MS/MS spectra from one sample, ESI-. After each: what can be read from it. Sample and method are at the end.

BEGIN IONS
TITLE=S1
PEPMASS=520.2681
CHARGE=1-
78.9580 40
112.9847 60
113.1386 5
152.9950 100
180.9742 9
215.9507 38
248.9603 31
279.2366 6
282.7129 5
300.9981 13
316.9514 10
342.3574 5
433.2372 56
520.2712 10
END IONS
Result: C24H43NO9P-; most likely C24H44NO9P as [M-H]-. No structure assigned. The spectrum may be mixed. Observed at 536 s. Energy setting: 40.

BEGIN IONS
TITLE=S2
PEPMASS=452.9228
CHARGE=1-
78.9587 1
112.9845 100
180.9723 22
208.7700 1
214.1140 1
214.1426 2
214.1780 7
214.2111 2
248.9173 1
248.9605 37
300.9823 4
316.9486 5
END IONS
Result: Reads as inorganic or metal-containing ion. Observed at 538 s. Energy setting: 40.

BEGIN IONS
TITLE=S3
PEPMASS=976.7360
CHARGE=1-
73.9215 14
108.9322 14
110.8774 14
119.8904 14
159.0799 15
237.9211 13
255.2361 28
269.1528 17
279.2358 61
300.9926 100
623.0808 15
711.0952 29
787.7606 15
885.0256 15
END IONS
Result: Ion formula probably C57H103NO9P-. This scan alone may not settle the call. Observed at 533 s. Energy setting: 40.

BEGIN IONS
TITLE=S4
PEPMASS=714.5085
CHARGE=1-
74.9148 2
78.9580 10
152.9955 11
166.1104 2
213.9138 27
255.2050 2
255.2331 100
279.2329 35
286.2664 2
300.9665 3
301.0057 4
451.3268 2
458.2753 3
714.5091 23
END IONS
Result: Composition C39H73NO8P-; not identified further. This scan alone may not settle the call. Observed at 539 s. Energy setting: 40.

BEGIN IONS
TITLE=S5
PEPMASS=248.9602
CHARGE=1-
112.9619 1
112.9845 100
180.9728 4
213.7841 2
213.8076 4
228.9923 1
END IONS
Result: Probably not a sample metabolite as such: salt cluster ion, C4O4F6Na-. Observed at 540 s. Energy setting: 40.

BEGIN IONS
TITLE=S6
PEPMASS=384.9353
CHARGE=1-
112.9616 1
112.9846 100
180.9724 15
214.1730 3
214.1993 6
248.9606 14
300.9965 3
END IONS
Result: Probably not a sample metabolite as such: salt cluster ion, C6O6F9Na2-. Observed at 538 s. Energy setting: 40.

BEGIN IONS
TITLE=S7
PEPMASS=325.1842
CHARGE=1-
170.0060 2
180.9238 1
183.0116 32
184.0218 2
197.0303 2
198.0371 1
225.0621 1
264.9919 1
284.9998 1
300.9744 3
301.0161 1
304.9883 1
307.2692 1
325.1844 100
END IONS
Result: Tentative formulas, best first: C18H29O3S- (score 0.13, explains 26%). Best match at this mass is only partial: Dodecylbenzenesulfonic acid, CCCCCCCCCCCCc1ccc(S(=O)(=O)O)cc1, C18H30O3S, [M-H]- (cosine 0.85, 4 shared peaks). Observed at 535 s. Energy setting: 40.

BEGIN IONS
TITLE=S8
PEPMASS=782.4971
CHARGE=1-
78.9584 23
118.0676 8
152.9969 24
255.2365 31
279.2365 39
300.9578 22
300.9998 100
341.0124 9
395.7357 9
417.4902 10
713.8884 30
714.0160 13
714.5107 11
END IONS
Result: Ion formula probably C42H73NO10P-. Observed at 536 s. Energy setting: 40.

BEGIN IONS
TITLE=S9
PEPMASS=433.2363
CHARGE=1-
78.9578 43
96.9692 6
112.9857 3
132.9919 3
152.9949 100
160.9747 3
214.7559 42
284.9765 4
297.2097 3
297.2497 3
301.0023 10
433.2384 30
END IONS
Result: Ion formula probably C21H38O7P-. Possibly formed in the source. The spectrum may be mixed. Observed at 537 s. Energy setting: 40.
Assigned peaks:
- 78.9578 O3P-
- 96.9692 H2O4P-
- 152.9949 C3H6O5P-
- 433.2384 precursor

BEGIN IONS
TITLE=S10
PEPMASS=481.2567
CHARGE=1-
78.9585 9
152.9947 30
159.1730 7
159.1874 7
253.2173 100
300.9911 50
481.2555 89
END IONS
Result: Composition C22H42O9P-; not identified further. Observed at 532 s. Energy setting: 40.

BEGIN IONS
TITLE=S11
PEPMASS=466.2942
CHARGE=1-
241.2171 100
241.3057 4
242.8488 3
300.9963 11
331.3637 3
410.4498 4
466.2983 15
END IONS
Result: Ion formula probably C22H45NO7P-. Observed at 533 s. Energy setting: 40.

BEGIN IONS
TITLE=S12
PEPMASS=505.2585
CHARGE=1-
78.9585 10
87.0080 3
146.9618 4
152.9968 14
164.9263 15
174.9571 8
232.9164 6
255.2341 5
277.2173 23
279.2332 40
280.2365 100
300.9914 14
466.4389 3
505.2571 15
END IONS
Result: Composition C24H42O9P-; not identified further. This scan alone may not settle the call. The spectrum may be mixed. Observed at 535 s. Energy setting: 40.

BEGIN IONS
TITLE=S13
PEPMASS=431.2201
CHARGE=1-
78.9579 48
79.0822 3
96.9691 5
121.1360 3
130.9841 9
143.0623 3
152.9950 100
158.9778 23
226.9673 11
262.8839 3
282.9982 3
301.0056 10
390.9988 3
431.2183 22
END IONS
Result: Tentatively the lipid LPA 18:3 (C21H37O7P, [M-H]-). Observed at 531 s. Energy setting: 40.
Assigned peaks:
- 78.9579 O3P-
- 96.9691 H2O4P-
- 152.9950 C3H6O5P-
- 431.2183 precursor

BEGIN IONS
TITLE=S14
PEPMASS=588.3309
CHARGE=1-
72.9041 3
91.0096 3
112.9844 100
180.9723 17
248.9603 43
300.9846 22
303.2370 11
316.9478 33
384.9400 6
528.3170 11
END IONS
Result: Ion formula probably C29H51NO9P-. The call may need more than this one scan. Some main peaks are unassigned, so the spectrum may be mixed. The spectrum may be mixed. Observed at 534 s. Energy setting: 40.

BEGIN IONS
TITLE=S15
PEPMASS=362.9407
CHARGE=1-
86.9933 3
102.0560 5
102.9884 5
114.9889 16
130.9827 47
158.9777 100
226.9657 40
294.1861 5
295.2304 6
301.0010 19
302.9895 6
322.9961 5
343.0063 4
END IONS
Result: Reads as inorganic or metal-containing ion. Observed at 536 s. Energy setting: 40.

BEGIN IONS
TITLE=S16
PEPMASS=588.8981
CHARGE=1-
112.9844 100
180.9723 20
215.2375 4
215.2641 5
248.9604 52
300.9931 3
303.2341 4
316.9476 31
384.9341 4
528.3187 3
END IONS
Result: Reads as inorganic or metal-containing ion. Observed at 535 s. Energy setting: 40.

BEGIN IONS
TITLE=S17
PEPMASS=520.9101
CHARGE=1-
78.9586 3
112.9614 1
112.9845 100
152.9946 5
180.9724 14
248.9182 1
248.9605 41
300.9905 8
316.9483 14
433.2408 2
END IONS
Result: Reads as inorganic or metal-containing ion. Observed at 533 s. Energy setting: 40.

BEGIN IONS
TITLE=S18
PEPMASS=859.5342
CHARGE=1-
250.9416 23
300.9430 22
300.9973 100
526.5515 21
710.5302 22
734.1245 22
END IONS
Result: C45H80O13P-; most likely C45H81O13P as [M-H]-. No structure assigned. This scan alone may not settle the call. Observed at 532 s. Energy setting: 40.
Assigned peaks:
- 710.5302 C41H74O9-•

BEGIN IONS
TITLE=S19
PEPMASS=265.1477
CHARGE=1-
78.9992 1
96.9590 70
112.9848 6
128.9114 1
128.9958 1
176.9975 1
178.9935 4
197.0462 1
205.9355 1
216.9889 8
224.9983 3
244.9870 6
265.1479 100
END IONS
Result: Tentative formulas, best first: C12H25O4S- (score 0.13, explains 32%). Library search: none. Observed at 535 s. Energy setting: 40.

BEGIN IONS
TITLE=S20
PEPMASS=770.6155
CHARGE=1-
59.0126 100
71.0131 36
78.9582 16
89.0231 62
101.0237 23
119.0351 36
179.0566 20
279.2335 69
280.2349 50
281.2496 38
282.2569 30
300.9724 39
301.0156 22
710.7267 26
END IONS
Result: Probably HexCer 38:1;O3, C44H85NO9, as [M-H]-. Observed at 532 s. Energy setting: 40.

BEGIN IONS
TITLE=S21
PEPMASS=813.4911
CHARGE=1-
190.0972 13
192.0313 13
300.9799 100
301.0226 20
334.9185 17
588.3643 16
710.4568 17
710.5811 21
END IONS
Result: Ion formula probably C43H74O12P-. Another ion of the same compound would help confirm this. Some main peaks are unassigned, so the spectrum may be mixed. Observed at 532 s. Energy setting: 40.

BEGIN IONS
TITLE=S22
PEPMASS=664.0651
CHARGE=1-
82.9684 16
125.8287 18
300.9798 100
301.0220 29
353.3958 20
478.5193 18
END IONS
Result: Reads as inorganic or metal-containing ion. Observed at 533 s. Energy setting: 40.

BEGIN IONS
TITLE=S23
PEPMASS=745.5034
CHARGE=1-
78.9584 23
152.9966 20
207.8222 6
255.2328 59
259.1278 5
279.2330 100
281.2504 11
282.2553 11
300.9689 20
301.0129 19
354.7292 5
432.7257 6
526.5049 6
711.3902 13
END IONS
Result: Composition C40H74O10P-; not identified further. This scan alone may not settle the call. Observed at 538 s. Energy setting: 40.

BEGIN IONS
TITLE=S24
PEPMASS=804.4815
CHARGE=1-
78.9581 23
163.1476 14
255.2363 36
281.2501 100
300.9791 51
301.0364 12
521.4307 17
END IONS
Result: Ion formula probably C42H72NNaO10P-. Another ion of the same compound would help confirm this. The spectrum may be mixed. Observed at 536 s. Energy setting: 40.

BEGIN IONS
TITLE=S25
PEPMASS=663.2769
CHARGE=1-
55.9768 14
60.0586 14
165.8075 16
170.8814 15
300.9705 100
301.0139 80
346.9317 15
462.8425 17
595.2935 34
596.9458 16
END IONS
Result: Ion formula probably C28H49NaO14P-. Another ion of the same compound would help confirm this. Observed at 533 s. Energy setting: 40.

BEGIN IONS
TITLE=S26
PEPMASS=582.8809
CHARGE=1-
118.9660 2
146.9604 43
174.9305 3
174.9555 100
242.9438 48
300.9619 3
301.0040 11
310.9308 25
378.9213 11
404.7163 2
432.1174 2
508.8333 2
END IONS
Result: Reads as inorganic or metal-containing ion. Observed at 536 s. Energy setting: 40.

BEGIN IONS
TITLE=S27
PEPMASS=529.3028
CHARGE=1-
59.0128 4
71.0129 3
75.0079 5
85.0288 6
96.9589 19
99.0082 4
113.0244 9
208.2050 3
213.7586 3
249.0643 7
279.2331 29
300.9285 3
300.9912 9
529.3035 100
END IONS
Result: No confident formula. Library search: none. Observed at 531 s. Energy setting: 40.

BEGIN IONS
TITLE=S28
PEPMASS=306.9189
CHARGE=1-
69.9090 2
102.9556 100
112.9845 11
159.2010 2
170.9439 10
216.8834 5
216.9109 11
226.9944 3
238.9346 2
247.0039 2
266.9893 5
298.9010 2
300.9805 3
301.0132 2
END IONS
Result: Reads as inorganic or metal-containing ion. Observed at 535 s. Energy setting: 40.

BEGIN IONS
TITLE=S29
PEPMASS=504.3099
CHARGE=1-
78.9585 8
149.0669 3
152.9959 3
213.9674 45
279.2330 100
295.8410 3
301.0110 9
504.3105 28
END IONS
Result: Ion formula probably C25H47NO7P-. Observed at 532 s. Energy setting: 40.

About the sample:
Organism or sample type: Triticum aestivum
Acquired on: Thermo Q Exactive HF-X Orbitrap
Sample metadata: method: negative polarity, C18; extract: 80% methanol; strain: Zhoumai 22; material: grain; chromatography: Reversed phase; Thermo Hypersil GOLD C18 (100 x 2.1mm, 1.9um); sample source: wheat grains
Title: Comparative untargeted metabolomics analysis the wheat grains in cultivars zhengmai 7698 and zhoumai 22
